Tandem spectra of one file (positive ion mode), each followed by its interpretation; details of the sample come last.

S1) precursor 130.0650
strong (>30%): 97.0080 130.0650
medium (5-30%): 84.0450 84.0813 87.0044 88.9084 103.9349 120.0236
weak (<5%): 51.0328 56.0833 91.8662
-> Ion formula C9H8N+; adduct and structure open. A better scan would help confirm this. tR 10.7 min.

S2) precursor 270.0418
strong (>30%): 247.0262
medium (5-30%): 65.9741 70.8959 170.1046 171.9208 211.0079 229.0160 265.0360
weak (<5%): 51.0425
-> Likely metal adduct ion. tR 10.4 min.

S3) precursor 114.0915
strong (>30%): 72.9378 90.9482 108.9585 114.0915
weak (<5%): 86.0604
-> Best ion formula, uncertain: C6H12NO+. Some main peaks are unassigned, so the spectrum may be mixed. tR 10.9 min.

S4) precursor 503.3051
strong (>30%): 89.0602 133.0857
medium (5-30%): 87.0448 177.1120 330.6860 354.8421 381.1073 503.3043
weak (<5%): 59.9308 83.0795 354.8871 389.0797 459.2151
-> [M+H]+ of C22H46O12, probably undecaethylene glycol, OCCOCCOCCOCCOCCOCCOCCOCCOCCOCCOCCO. Class: Organooxygen compounds. tR 10.3 min.
Peak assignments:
- 87.0448 C4H7O2+
- 89.0602 C4H9O2+
- 133.0857 C6H13O3+
- 177.1120 C8H17O4+
- 503.3043 C22H47O12+ (precursor)
Candidates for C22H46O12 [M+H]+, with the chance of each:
- undecaethylene glycol, OCCOCCOCCOCCOCCOCCOCCOCCOCCOCCOCCO 0.85
- none of these 0.15

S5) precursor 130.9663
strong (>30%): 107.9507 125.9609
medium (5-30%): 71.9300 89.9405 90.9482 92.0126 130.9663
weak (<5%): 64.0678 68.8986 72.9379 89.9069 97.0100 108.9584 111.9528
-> Likely inorganic or metal-containing ion. tR 10.2 min.

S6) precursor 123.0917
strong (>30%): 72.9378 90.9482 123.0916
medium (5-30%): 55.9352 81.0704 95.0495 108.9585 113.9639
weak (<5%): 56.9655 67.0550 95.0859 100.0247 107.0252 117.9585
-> Best ion formula, uncertain: C7H11N2+. This spectrum alone may not be enough to confirm it. Some main peaks are unassigned, so the spectrum may be mixed. tR 10.7 min.

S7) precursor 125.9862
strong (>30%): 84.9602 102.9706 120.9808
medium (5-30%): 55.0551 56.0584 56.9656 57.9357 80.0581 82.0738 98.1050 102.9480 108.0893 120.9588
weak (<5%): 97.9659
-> Likely inorganic or metal-containing ion. tR 10.8 min.

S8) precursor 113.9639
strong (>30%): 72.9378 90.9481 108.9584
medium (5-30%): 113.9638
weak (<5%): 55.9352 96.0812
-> Likely iron adduct ion: FeC2H4NO+. tR 10.8 min.

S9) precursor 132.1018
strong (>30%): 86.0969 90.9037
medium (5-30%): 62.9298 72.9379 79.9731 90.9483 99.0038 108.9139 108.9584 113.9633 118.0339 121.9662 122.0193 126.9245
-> Tentatively Leucine, CC(C)CC(N)C(=O)O or a related isomer (C6H13NO2, [M+H]+). Some main peaks are unassigned, so the spectrum may be mixed. tR 11.2 min.

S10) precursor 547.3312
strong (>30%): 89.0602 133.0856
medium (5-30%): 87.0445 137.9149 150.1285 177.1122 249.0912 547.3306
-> [M+H]+ of C24H50O13, probably dodecaethylene glycol, OCCOCCOCCOCCOCCOCCOCCOCCOCCOCCOCCOCCO. Class: Organooxygen compounds. tR 10.9 min.
Peak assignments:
- 87.0445 C4H7O2+
- 89.0602 C4H9O2+
- 133.0856 C6H13O3+
- 177.1122 C8H17O4+
- 249.0912 C17H13O2+
- 547.3306 C24H51O13+ (precursor)
Candidates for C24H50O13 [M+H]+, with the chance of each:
- dodecaethylene glycol, OCCOCCOCCOCCOCCOCCOCCOCCOCCOCCOCCOCCO 0.83
- none of these 0.17

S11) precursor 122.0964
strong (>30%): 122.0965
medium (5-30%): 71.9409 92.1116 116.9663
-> Best ion formula, uncertain: C8H12N+. A better scan would help confirm this. tR 10.6 min.

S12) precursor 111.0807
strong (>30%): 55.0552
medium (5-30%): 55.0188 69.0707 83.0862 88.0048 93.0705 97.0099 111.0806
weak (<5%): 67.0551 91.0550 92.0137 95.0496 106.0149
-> Losses from the precursor: CO to 83.0862, C2H2O to 69.0707, C4H8 to 55.0188. By mass alone: 93.0705 C7H9+. tR 10.4 min.

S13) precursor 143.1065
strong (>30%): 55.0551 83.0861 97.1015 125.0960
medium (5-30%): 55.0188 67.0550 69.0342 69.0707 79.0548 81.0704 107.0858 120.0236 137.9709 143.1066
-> [M+H]+ of C8H14O2; best candidate, uncertain: gamma-Octanolactone, CCCCC1CCC(=O)O1. Class: Lactones. tR 10.9 min.
Peak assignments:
- 55.0188 C3H3O+ (loss of C5H12O)
- 55.0551 C4H7+ (loss of C4H8O2)
- 67.0550 C5H7+ (loss of C3H8O2)
- 69.0342 C4H5O+ (loss of C4H10O)
- 69.0707 C5H9+ (loss of C3H6O2)
- 79.0548 C6H7+ (loss of C2H8O2)
- 81.0704 C6H9+ (loss of C2H6O2)
- 83.0861 C6H11+ (loss of C2H4O2)
- 97.1015 C7H13+ (loss of CH2O2)
- 107.0858 C8H11+ (loss of 2 H2O)
- 125.0960 C8H13O+ (loss of H2O)
- 143.1066 C8H15O2+ (precursor)
Candidates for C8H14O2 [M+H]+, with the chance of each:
- gamma-Octanolactone, CCCCC1CCC(=O)O1 0.50
- CCCC1CCCC(=O)O1 0.17
- none of these 0.33

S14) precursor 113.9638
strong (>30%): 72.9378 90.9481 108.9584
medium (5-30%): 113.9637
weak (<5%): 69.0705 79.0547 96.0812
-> Likely iron adduct ion: FeC2H4NO+. tR 11.2 min.

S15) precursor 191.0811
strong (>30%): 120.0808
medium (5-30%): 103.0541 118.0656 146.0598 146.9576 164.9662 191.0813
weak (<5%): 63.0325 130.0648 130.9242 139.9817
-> Likely formula C10H10N2O2 ([M+H]+, ion C10H11N2O2+). tR 11.1 min.
Peak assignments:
- 103.0541 C8H7+ (loss of C2H4N2O2)
- 118.0656 C8H8N+ (loss of C2H3NO2)
- 120.0808 C8H10N+ (loss of C2HNO2)
- 146.0598 C9H8NO+ (loss of CH3NO)
- 191.0813 C10H11N2O2+ (precursor)
Candidates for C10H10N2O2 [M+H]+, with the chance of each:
- 5-benzylhydantoin, O=C1NC(=O)C(Cc2ccccc2)N1 0.36
- none of these 0.64

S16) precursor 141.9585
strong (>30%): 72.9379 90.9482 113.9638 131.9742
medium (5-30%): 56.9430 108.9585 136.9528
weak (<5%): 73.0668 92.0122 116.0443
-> Likely inorganic or metal-containing ion. tR 10.6 min.

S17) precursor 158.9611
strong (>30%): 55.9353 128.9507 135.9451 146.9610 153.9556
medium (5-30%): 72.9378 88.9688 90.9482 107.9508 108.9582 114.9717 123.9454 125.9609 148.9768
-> Likely inorganic or metal-containing ion. tR 10.1 min.

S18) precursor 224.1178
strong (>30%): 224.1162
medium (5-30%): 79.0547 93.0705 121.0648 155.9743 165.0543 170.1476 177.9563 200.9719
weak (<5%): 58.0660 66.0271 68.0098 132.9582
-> By mass alone: 93.0705 C7H9+, 79.0547 C6H7+. tR 10.6 min.

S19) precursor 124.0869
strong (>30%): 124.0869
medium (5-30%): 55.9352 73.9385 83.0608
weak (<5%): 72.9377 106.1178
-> Best ion formula, uncertain: C6H10N3+. A better scan would help confirm this. tR 10.9 min.

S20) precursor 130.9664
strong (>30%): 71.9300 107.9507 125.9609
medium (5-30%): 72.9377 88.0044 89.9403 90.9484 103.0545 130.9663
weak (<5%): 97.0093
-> Likely inorganic or metal-containing ion. tR 10.7 min.

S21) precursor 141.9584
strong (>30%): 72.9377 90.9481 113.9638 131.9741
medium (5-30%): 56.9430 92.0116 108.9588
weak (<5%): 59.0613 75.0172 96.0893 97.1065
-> Likely inorganic or metal-containing ion. tR 11.1 min.

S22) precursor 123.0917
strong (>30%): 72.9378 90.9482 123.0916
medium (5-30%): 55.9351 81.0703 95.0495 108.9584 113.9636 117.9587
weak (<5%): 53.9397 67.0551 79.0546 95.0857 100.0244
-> Best ion formula, uncertain: C7H11N2+. This spectrum alone may not be enough to confirm it. Some main peaks are unassigned, so the spectrum may be mixed. tR 10.3 min.

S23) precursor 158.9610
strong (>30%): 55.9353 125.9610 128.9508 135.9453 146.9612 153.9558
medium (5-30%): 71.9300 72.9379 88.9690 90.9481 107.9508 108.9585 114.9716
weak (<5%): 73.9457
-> Likely inorganic or metal-containing ion. tR 11.2 min.

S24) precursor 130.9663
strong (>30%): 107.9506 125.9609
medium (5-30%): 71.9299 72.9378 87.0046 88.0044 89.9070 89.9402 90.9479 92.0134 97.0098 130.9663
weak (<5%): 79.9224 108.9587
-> Likely inorganic or metal-containing ion. tR 11.0 min.

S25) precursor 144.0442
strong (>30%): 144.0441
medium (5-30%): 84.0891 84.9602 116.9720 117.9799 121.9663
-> Likely inorganic or metal-containing ion. tR 10.2 min.

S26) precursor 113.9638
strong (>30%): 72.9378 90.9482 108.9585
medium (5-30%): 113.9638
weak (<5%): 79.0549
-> Likely iron adduct ion: FeC2H4NO+. tR 10.4 min.

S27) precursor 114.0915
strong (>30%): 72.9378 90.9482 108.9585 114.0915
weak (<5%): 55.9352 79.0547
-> Best ion formula, uncertain: C6H12NO+. Some main peaks are unassigned, so the spectrum may be mixed. tR 10.3 min.

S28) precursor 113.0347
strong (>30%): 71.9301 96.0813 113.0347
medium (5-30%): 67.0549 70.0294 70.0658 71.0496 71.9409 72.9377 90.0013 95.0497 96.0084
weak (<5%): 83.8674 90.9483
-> Best ion formula, uncertain: C4H5N2O2+. tR 10.1 min.

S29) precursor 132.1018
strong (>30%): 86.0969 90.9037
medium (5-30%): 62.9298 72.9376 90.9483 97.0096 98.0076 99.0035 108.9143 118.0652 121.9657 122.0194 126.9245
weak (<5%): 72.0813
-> Tentatively Leucine, CC(C)CC(N)C(=O)O or a related isomer (C6H13NO2, [M+H]+). Class: Carboxylic acids and derivatives. tR 10.1 min.
Peak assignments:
- 72.0813 C4H10N+ (loss of C2H4O2)
- 86.0969 C5H12N+ (loss of CH2O2)
Candidates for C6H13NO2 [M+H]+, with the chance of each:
- Leucine, CC(C)CC(N)C(=O)O 0.56
- Isoleucine, CCC(C)C(N)C(=O)O 0.10
- none of these 0.34

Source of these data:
Acquired on: Q Exactive
Study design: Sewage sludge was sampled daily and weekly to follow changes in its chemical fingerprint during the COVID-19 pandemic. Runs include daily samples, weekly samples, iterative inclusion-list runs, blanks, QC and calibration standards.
Material: sewage sludge
Method: iterative inclusion list acquisition
Dataset: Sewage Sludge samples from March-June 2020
